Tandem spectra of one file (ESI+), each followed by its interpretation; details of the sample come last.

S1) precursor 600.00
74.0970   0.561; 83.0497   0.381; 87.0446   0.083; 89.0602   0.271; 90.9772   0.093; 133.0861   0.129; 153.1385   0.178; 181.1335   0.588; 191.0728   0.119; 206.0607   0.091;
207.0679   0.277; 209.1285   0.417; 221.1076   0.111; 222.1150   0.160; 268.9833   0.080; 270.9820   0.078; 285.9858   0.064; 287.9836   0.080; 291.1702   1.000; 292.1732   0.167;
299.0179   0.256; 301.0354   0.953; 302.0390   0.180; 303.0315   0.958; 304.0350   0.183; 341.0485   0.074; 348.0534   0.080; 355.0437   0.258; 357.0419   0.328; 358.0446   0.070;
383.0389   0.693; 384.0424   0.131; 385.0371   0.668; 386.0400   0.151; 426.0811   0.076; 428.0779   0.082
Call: Small ions: 153.1385 C9H17N2+, 133.0861 C6H13O3+, 89.0602 C4H9O2+, 87.0446 C4H7O2+, 83.0497 C5H7O+, 74.0970 C4H12N+. Observed at 393 s.

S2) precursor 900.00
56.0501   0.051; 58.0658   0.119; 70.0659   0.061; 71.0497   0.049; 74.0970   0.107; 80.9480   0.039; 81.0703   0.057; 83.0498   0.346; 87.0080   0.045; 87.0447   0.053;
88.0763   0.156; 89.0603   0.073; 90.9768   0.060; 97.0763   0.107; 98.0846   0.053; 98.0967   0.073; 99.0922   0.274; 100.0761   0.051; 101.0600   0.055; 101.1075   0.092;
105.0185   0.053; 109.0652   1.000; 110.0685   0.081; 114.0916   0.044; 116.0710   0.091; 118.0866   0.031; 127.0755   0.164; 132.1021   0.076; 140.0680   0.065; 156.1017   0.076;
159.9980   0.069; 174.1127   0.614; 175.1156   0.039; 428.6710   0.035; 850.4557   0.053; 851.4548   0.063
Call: Small ions: 174.1127 C8H16NO3+, 156.1017 C8H14NO2+, 132.1021 C6H14NO2+, 127.0755 C7H11O2+, 116.0710 C5H10NO2+, 109.0652 C7H9O+, 105.0185 C3H5O4+, 101.1075 C5H13N2+, 101.0600 C5H9O2+, 100.0761 C5H10NO+, 99.0922 C5H11N2+, 98.0967 C6H12N+, 97.0763 C5H9N2+, 89.0603 C4H9O2+, 88.0763 C4H10NO+, 87.0447 C4H7O2+, 83.0498 C5H7O+, 81.0703 C6H9+, 74.0970 C4H12N+, 56.0501 C3H6N+. Observed at 391 s.

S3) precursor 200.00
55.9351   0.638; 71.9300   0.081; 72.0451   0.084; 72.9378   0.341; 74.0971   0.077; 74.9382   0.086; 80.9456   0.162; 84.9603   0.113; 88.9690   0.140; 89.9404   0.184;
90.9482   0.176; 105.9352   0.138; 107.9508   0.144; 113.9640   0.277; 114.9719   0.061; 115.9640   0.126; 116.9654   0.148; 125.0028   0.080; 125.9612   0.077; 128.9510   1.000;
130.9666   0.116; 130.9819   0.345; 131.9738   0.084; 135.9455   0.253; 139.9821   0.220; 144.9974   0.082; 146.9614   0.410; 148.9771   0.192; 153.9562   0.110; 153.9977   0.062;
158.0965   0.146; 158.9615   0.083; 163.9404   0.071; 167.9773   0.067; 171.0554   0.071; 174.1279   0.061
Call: Likely inorganic or metal-containing ion. (p = 0.80). Observed at 395 s.

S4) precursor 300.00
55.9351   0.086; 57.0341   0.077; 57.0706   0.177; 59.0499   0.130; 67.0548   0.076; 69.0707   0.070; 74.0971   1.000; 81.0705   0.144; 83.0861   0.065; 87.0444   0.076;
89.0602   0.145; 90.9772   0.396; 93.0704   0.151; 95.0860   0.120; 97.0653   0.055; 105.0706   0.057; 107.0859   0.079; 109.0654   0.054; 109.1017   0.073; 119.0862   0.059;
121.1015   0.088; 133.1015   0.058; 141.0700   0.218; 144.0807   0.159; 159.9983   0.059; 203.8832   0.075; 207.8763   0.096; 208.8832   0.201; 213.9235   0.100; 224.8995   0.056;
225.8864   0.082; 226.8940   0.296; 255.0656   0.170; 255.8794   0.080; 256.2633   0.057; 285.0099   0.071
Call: Small ions: 97.0653 C6H9O+, 95.0860 C7H11+, 93.0704 C7H9+, 89.0602 C4H9O2+, 87.0444 C4H7O2+, 83.0861 C6H11+, 81.0705 C6H9+, 74.0971 C4H12N+, 67.0548 C5H7+, 57.0341 C3H5O+. Observed at 393 s.

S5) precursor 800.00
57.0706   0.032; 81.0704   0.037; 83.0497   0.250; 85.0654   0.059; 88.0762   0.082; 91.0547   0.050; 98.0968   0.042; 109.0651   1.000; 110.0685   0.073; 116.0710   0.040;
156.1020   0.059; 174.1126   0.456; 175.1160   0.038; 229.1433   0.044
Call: Small ions: 174.1126 C8H16NO3+, 156.1020 C8H14NO2+, 109.0651 C7H9O+, 88.0762 C4H10NO+, 85.0654 C5H9O+, 83.0497 C5H7O+. Observed at 391 s.

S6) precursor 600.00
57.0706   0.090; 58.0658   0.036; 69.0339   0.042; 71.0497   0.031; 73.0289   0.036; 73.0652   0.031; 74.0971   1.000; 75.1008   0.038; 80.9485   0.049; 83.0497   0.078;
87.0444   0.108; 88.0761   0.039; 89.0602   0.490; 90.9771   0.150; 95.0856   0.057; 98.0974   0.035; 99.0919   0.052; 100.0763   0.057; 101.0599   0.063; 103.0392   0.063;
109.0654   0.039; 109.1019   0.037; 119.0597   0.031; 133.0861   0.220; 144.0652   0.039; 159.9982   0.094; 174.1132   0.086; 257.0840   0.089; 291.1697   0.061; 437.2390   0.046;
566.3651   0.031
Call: Small ions: 174.1132 C8H16NO3+, 133.0861 C6H13O3+, 103.0392 C4H7O3+, 101.0599 C5H9O2+, 100.0763 C5H10NO+, 99.0919 C5H11N2+, 95.0856 C7H11+, 89.0602 C4H9O2+, 87.0444 C4H7O2+, 83.0497 C5H7O+, 74.0971 C4H12N+. Observed at 390 s.

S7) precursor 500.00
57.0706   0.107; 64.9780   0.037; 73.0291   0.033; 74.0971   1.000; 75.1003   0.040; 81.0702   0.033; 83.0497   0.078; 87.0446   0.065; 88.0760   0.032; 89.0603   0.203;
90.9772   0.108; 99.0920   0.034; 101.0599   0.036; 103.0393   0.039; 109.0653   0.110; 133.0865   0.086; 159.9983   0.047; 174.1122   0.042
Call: Small ions: 133.0865 C6H13O3+, 109.0653 C7H9O+, 89.0603 C4H9O2+, 87.0446 C4H7O2+, 83.0497 C5H7O+, 74.0971 C4H12N+. Observed at 393 s.

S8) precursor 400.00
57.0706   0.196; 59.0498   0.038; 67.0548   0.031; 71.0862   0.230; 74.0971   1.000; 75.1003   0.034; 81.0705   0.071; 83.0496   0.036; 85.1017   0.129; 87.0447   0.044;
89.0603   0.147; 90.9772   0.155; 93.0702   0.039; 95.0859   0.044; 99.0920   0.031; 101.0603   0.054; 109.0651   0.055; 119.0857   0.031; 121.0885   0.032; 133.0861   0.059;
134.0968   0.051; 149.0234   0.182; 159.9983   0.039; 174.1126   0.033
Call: Small ions: 134.0968 C9H12N+, 133.0861 C6H13O3+, 109.0651 C7H9O+, 101.0603 C5H9O2+, 89.0603 C4H9O2+, 85.1017 C6H13+, 81.0705 C6H9+, 74.0971 C4H12N+, 71.0862 C5H11+. Observed at 393 s.

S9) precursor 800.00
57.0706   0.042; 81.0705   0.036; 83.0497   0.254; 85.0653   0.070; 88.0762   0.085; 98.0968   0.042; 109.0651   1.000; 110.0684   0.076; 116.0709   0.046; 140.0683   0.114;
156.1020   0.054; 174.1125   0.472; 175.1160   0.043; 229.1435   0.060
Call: Small ions: 174.1125 C8H16NO3+, 156.1020 C8H14NO2+, 109.0651 C7H9O+, 88.0762 C4H10NO+, 85.0653 C5H9O+, 83.0497 C5H7O+. Observed at 394 s.

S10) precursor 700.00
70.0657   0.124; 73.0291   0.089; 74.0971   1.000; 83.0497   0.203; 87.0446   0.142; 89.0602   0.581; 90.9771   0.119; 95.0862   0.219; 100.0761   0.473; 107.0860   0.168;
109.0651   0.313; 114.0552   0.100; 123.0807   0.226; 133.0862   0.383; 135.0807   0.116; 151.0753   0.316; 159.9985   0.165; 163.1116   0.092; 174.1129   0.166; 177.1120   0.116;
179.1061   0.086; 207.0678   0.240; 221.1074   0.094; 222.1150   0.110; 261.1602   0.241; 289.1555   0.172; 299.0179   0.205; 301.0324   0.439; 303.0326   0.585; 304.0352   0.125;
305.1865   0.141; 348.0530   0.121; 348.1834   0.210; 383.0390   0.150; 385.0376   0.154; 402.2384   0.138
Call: Small ions: 174.1129 C8H16NO3+, 163.1116 C11H15O+, 135.0807 C9H11O+, 133.0862 C6H13O3+, 123.0807 C8H11O+, 114.0552 C5H8NO2+, 109.0651 C7H9O+, 107.0860 C8H11+, 100.0761 C5H10NO+, 95.0862 C7H11+, 89.0602 C4H9O2+, 87.0446 C4H7O2+, 83.0497 C5H7O+, 74.0971 C4H12N+, 73.0291 C3H5O2+, 70.0657 C4H8N+. Observed at 391 s.

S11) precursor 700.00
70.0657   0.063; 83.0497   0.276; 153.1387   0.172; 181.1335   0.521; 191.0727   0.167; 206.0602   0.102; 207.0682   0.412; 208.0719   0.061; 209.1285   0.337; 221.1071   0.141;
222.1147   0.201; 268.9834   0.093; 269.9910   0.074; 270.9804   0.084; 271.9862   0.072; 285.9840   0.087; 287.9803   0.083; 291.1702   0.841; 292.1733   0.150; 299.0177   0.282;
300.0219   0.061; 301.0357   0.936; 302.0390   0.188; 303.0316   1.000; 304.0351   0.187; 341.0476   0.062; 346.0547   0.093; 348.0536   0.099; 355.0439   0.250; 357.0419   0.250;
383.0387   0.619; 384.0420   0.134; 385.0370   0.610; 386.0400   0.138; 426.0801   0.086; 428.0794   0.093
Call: Small ions: 153.1387 C9H17N2+, 83.0497 C5H7O+, 70.0657 C4H8N+. Observed at 393 s.

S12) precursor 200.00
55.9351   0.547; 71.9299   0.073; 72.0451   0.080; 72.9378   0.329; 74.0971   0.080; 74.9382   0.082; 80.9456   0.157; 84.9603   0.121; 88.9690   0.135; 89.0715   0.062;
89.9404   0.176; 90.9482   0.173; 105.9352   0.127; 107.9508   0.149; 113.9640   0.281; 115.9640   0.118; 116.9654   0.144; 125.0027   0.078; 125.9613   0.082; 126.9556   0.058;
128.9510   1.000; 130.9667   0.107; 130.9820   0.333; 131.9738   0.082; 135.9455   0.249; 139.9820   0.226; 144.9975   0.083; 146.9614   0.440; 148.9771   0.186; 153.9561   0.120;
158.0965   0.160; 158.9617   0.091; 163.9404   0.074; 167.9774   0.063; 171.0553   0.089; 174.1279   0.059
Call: Likely inorganic or metal-containing ion. (p = 0.80). Observed at 392 s.

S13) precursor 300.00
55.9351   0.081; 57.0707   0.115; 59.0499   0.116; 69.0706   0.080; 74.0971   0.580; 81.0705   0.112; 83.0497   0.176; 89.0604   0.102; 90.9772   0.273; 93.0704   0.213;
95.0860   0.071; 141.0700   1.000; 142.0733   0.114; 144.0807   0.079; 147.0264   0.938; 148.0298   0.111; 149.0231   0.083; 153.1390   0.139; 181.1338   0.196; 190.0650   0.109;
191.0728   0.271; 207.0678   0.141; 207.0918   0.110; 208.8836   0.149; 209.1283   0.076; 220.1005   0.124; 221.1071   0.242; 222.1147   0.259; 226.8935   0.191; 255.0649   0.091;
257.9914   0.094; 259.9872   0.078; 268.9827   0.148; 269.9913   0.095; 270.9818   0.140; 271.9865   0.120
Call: Small ions: 149.0231 C8H5O3+, 95.0860 C7H11+, 93.0704 C7H9+, 89.0604 C4H9O2+, 83.0497 C5H7O+, 81.0705 C6H9+, 74.0971 C4H12N+, 69.0706 C5H9+. Observed at 395 s.

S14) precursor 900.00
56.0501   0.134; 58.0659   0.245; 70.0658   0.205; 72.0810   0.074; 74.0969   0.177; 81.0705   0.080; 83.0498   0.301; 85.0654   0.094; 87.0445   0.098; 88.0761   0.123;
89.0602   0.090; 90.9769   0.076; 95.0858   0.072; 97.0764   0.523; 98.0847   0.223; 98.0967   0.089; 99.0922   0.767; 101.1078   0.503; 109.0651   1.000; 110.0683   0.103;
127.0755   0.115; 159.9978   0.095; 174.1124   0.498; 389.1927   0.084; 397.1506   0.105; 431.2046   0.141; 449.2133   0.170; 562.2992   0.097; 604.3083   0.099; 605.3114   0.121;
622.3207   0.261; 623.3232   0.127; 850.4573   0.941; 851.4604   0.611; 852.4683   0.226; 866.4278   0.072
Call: Small ions: 174.1124 C8H16NO3+, 127.0755 C7H11O2+, 109.0651 C7H9O+, 101.1078 C5H13N2+, 99.0922 C5H11N2+, 98.0967 C6H12N+, 97.0764 C5H9N2+, 95.0858 C7H11+, 89.0602 C4H9O2+, 88.0761 C4H10NO+, 87.0445 C4H7O2+, 85.0654 C5H9O+, 83.0498 C5H7O+, 81.0705 C6H9+, 74.0969 C4H12N+, 72.0810 C4H10N+, 70.0658 C4H8N+, 56.0501 C3H6N+. Observed at 394 s.

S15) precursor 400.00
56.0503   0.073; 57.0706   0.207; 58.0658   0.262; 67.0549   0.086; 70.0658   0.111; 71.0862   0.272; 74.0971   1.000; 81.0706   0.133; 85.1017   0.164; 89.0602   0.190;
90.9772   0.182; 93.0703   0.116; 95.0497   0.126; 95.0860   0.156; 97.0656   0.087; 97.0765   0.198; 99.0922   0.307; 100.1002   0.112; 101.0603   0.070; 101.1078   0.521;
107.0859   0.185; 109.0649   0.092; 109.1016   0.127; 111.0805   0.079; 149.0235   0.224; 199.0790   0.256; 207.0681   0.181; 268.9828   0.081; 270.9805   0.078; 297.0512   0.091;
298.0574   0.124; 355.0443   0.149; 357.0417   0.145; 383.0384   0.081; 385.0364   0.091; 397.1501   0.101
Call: Small ions: 111.0805 C7H11O+, 109.1016 C8H13+, 109.0649 C7H9O+, 107.0859 C8H11+, 101.1078 C5H13N2+, 101.0603 C5H9O2+, 99.0922 C5H11N2+, 97.0765 C5H9N2+, 95.0860 C7H11+, 95.0497 C6H7O+, 93.0703 C7H9+, 89.0602 C4H9O2+, 85.1017 C6H13+, 74.0971 C4H12N+, 71.0862 C5H11+, 70.0658 C4H8N+. Observed at 395 s.

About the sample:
Instrument: Q Exactive HF
Preparation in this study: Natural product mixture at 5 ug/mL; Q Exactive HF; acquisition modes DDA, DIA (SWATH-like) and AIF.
Run type: standard
Dose: 5 ug/mL
Material: mixture of natural product standards
Method: data-independent acquisition (DIA/SWATH), Q Exactive HF
Project: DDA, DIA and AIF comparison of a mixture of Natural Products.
Keywords: DDA MS/MS, DIA, AIF, Natural Products
